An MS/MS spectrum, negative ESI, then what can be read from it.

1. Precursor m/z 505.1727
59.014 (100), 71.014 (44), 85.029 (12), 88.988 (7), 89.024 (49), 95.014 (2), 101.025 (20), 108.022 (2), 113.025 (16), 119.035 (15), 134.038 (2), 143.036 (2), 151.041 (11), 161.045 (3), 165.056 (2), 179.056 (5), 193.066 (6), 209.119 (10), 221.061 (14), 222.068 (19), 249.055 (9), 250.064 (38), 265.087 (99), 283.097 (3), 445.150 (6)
Tentative composition C25H29O11-. Confidence 0.61. Energy setting: 27.5.
Annotated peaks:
- m/z 59.014 C2H3O2-
- m/z 71.014 C3H3O2-
- m/z 85.029 C4H5O2-
- m/z 88.988 C2HO4-
- m/z 89.024 C3H5O3-
- m/z 101.025 C4H5O3-
- m/z 113.025 C5H5O3-
- m/z 119.035 C4H7O4-
- m/z 151.041 C8H7O3-
- m/z 179.056 C6H11O6-
- m/z 193.066 C14H9O-
- m/z 209.119 C12H17O3-
- m/z 221.061 C15H9O2-
- m/z 222.068 C15H10O2-•
- m/z 249.055 C16H9O3-
- m/z 250.064 C16H10O3-•
- m/z 265.087 C17H13O3-
- m/z 445.150 C23H25O9- loss of C2H4O2

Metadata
Species named by the depositors: Cercis glabra
Acquired on: Q Exactive
Study: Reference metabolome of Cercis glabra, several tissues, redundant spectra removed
